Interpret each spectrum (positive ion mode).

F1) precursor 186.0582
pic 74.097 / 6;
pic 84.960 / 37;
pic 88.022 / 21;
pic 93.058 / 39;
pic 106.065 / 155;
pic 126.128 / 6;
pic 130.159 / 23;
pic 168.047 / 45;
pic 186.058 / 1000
Ion formula probably C8H12NO2S+. (p = 0.62). Eluted at 6.3 min.
Assigned peaks: m/z 88.022 C3H6NS+ (loss of C5H6O2); m/z 93.058 C6H7N+•; m/z 106.065 C7H8N+ (loss of CH4O2S); m/z 168.047 C8H10NOS+ (loss of H2O); m/z 186.058 C8H12NO2S+ precursor

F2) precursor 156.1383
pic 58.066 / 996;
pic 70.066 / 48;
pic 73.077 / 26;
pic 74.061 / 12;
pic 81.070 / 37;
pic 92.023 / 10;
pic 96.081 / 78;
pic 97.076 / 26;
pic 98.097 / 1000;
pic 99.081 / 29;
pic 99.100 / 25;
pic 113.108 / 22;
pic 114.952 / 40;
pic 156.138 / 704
Tentatively Triacetonamine, CC1(C)CC(=O)CC(C)(C)N1 (C9H17NO, [M+H]+). (p = 0.66). Eluted at 6.3 min.
Ranked candidates for C9H17NO [M+H]+: Triacetonamine, CC1(C)CC(=O)CC(C)(C)N1: 66%; none of these: 34%
Assigned peaks: m/z 58.066 C3H8N+ (loss of C6H10O); m/z 70.066 C4H8N+ (loss of C5H10O); m/z 96.081 C6H10N+ (loss of C3H8O); m/z 98.097 C6H12N+ (loss of C3H6O); m/z 156.138 C9H18NO+ precursor

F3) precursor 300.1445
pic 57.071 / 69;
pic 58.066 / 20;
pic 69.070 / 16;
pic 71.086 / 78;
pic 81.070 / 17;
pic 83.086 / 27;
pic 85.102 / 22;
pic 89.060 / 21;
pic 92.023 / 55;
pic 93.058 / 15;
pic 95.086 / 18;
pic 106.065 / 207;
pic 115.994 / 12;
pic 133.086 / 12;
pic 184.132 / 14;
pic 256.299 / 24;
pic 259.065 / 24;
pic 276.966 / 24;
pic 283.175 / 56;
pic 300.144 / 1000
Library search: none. Formula candidates: C14H22NO6+ (score 0.45, explains 61%). Low-mass fragments fit 133.086 C6H13O3+, 106.065 C7H8N+, 95.086 C7H11+, 89.060 C4H9O2+, 85.102 C6H13+, 83.086 C6H11+, 81.070 C6H9+, 71.086 C5H11+, 69.070 C5H9+, 57.071 C4H9+. Eluted at 6.2 min.

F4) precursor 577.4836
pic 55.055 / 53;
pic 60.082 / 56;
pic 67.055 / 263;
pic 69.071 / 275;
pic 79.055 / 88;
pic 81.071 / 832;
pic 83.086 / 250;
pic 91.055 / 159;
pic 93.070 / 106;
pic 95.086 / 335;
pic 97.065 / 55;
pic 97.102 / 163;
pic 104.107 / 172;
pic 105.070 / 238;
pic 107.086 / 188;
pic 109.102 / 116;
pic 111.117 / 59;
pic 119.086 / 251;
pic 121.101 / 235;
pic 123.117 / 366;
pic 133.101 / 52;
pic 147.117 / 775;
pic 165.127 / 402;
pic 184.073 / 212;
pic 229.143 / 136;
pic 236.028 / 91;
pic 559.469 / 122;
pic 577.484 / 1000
Ion formula probably C36H65O5+. The call may need more than this one scan. (p = 0.54). Eluted at 6.3 min.
Assigned peaks: m/z 55.055 C4H7+; m/z 67.055 C5H7+; m/z 69.071 C5H9+; m/z 79.055 C6H7+; m/z 81.071 C6H9+; m/z 83.086 C6H11+; m/z 91.055 C7H7+; m/z 93.070 C7H9+; m/z 95.086 C7H11+; m/z 97.065 C6H9O+; m/z 97.102 C7H13+; m/z 105.070 C8H9+; m/z 107.086 C8H11+; m/z 109.102 C8H13+; m/z 111.117 C8H15+; m/z 119.086 C9H11+; m/z 121.101 C9H13+; m/z 123.117 C9H15+; m/z 133.101 C10H13+; m/z 147.117 C11H15+; m/z 165.127 C11H17O+; m/z 184.073 C9H12O4+•; m/z 229.143 C12H21O4+; m/z 577.484 C36H65O5+ precursor

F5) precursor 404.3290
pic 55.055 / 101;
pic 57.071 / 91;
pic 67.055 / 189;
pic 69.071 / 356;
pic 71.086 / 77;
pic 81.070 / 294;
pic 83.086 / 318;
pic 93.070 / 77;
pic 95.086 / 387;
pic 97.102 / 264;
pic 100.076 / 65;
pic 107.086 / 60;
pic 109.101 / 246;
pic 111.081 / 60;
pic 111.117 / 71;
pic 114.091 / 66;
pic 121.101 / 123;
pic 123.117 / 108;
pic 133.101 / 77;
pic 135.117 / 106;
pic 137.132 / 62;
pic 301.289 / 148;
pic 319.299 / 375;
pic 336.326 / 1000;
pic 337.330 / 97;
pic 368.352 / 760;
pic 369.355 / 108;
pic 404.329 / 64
Ion formula probably C23H47ClNO2+. (p = 0.52). Eluted at 6.4 min.
Assigned peaks: m/z 55.055 C4H7+; m/z 57.071 C4H9+; m/z 67.055 C5H7+; m/z 69.071 C5H9+; m/z 71.086 C5H11+; m/z 81.070 C6H9+; m/z 83.086 C6H11+; m/z 93.070 C7H9+; m/z 95.086 C7H11+; m/z 97.102 C7H13+; m/z 100.076 C5H10NO+; m/z 107.086 C8H11+; m/z 109.101 C8H13+; m/z 111.081 C7H11O+; m/z 111.117 C8H15+; m/z 114.091 C6H12NO+; m/z 121.101 C9H13+; m/z 123.117 C9H15+; m/z 133.101 C10H13+; m/z 135.117 C10H15+; m/z 137.132 C10H17+; m/z 404.329 C23H47ClNO2+ precursor

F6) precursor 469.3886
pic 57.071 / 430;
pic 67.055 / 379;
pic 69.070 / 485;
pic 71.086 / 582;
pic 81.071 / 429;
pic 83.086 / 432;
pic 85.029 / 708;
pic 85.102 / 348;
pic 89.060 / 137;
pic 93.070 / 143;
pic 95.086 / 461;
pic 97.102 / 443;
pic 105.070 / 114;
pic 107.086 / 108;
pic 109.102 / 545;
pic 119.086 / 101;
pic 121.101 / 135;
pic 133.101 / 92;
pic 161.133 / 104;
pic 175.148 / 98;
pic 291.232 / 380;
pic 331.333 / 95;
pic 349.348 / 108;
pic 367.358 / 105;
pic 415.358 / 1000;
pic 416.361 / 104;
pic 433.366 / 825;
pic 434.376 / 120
Ion formula probably C28H53O5+. This scan alone may not settle the call. (p = 0.72). Eluted at 6.3 min.
Assigned peaks: m/z 57.071 C4H9+; m/z 67.055 C5H7+; m/z 69.070 C5H9+; m/z 71.086 C5H11+; m/z 81.071 C6H9+; m/z 83.086 C6H11+; m/z 85.029 C4H5O2+; m/z 85.102 C6H13+; m/z 93.070 C7H9+; m/z 95.086 C7H11+; m/z 97.102 C7H13+; m/z 105.070 C8H9+; m/z 107.086 C8H11+; m/z 109.102 C8H13+; m/z 119.086 C9H11+; m/z 121.101 C9H13+; m/z 133.101 C10H13+; m/z 161.133 C12H17+; m/z 175.148 C13H19+; m/z 349.348 C24H45O+; m/z 367.358 C24H47O2+; m/z 415.358 C28H47O2+ (loss of 3 H2O); m/z 434.376 C28H50O3+•

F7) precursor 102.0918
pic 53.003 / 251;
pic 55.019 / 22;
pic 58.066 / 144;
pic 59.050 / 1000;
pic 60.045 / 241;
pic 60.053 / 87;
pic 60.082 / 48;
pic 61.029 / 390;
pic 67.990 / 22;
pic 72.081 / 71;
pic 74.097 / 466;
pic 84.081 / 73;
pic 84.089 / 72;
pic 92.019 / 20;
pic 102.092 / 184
Ion formula probably C5H12NO+. (p = 0.90). Eluted at 6.3 min.
Assigned peaks: m/z 58.066 C3H8N+ (loss of C2H4O); m/z 59.050 C3H7O+ (loss of C2H5N); m/z 60.045 C2H6NO+ (loss of C3H6); m/z 60.082 C3H10N+ (loss of C2H2O); m/z 72.081 C4H10N+ (loss of CH2O); m/z 74.097 C4H12N+ (loss of CO); m/z 84.081 C5H10N+ (loss of H2O); m/z 102.092 C5H12NO+ precursor

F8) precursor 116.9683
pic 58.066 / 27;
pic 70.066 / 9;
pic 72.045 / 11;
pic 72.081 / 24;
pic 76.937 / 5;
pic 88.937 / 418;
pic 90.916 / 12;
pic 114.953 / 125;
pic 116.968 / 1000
Likely inorganic or metal-containing ion. (p = 0.80). Eluted at 6.2 min.

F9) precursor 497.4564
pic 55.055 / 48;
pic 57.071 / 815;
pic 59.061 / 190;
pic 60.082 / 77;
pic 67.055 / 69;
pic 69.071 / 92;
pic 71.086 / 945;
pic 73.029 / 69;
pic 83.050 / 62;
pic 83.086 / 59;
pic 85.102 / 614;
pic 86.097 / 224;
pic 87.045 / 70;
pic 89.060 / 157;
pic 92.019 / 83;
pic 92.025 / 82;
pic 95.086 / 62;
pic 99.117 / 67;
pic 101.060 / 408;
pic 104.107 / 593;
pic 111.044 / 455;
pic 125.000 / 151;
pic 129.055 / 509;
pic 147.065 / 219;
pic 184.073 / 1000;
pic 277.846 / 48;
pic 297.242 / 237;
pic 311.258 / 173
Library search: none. No confident formula. Low-mass fragments fit 129.055 C6H9O3+, 111.044 C6H7O2+, 104.107 C5H14NO+, 101.060 C5H9O2+, 99.117 C7H15+, 95.086 C7H11+, 92.025 C4H2N3+, 89.060 C4H9O2+, 86.097 C5H12N+, 85.102 C6H13+, 83.086 C6H11+, 83.050 C5H7O+, 73.029 C3H5O2+, 71.086 C5H11+, 69.071 C5H9+, 67.055 C5H7+. Eluted at 6.4 min.

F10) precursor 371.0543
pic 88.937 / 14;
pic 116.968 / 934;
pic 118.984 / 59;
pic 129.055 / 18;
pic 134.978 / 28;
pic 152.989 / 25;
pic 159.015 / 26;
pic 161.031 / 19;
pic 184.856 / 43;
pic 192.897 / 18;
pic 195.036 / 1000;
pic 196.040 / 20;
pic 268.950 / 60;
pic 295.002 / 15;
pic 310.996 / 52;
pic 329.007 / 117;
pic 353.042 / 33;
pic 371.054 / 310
Likely metal adduct ion. (p = 0.78). Eluted at 6.2 min.

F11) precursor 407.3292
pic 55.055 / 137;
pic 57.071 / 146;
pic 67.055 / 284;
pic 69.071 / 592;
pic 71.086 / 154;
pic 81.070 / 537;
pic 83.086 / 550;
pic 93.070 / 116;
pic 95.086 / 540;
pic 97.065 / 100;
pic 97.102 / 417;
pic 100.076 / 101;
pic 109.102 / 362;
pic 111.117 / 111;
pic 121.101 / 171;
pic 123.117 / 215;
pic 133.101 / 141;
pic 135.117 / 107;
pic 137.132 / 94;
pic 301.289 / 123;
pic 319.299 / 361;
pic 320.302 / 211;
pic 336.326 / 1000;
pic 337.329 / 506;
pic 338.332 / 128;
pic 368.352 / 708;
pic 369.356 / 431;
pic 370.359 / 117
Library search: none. No confident formula. Low-mass fragments fit 135.117 C10H15+, 133.101 C10H13+, 123.117 C9H15+, 121.101 C9H13+, 111.117 C8H15+, 109.102 C8H13+, 100.076 C5H10NO+, 97.102 C7H13+, 97.065 C6H9O+, 95.086 C7H11+, 93.070 C7H9+, 83.086 C6H11+, 81.070 C6H9+, 71.086 C5H11+, 69.071 C5H9+. Eluted at 6.3 min.

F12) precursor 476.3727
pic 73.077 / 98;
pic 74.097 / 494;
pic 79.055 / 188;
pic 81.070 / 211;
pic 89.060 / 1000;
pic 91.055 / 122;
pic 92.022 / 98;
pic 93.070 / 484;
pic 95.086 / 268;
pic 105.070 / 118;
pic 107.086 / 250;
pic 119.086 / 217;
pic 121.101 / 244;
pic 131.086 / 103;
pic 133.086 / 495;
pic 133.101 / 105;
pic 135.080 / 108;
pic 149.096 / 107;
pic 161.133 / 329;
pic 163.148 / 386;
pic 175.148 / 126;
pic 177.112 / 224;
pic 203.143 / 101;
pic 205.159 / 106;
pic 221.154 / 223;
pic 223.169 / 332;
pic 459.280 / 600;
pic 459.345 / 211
Ion formula probably C29H50NO4+. (p = 0.74). Eluted at 6.4 min.
Assigned peaks: m/z 79.055 C6H7+; m/z 81.070 C6H9+; m/z 91.055 C7H7+; m/z 93.070 C7H9+; m/z 95.086 C7H11+; m/z 105.070 C8H9+; m/z 107.086 C8H11+; m/z 119.086 C9H11+; m/z 121.101 C9H13+; m/z 131.086 C10H11+; m/z 133.101 C10H13+; m/z 135.080 C9H11O+; m/z 149.096 C10H13O+; m/z 161.133 C12H17+; m/z 163.148 C12H19+; m/z 175.148 C13H19+; m/z 203.143 C14H19O+; m/z 205.159 C14H21O+; m/z 221.154 C14H21O2+; m/z 223.169 C14H23O2+

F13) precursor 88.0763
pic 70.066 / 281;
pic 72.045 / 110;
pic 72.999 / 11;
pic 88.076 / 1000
Ion C4H10NO+, likely [M+H]+ of C4H9NO; structure open. (p = 0.83). Eluted at 6.3 min.
Assigned peaks: m/z 70.066 C4H8N+ (loss of H2O); m/z 72.045 C3H6NO+ (loss of CH4); m/z 88.076 C4H10NO+ precursor

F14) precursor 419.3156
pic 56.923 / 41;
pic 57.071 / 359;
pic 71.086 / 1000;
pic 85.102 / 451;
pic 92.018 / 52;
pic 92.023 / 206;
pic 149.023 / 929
Ion C26H43O4+, likely [M+H]+ of C26H42O4; structure open. Likely class: Benzene and substituted derivatives. (p = 0.97). Eluted at 6.4 min.
Ranked candidates for C26H42O4 [M+H]+: Diisononyl phthalate, CC(C)CCCCCCOC(=O)c1ccccc1C(=O)OCCCCCCC(C)C: 30%; Bis(3,5,5-trimethylhexyl) phthalate, CC(CCOC(=O)c1ccccc1C(=O)OCCC(C)CC(C)(C)C)CC(C)(C)C: 5%; bis(2,4-dimethylheptyl) benzene-1,2-dicarboxylate, CCCC(C)CC(C)COC(=O)c1ccccc1C(=O)OCC(C)CC(C)CCC: 3%; none of these: 62%
Assigned peaks: m/z 57.071 C4H9+; m/z 71.086 C5H11+; m/z 85.102 C6H13+; m/z 149.023 C8H5O3+

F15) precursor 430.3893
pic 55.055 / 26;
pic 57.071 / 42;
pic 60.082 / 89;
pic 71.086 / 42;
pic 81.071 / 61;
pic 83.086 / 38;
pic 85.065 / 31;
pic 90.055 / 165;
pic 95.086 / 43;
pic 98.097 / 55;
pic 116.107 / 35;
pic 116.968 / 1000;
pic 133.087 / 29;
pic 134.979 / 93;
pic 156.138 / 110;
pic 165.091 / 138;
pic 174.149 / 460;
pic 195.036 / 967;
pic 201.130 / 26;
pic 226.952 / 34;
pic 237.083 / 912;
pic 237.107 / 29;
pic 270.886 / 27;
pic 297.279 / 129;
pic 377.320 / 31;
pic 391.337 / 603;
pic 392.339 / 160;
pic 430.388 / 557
Ion formula probably C25H52NO4+. This scan alone may not settle the call. Some main peaks are unassigned, so the spectrum may be mixed. Eluted at 6.3 min.

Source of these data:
Organism: Homo sapiens
Instrument: Q-Exactive MS
Study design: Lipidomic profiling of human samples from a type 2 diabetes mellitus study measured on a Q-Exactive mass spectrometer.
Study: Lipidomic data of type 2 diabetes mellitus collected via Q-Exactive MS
Keywords: metabolomics
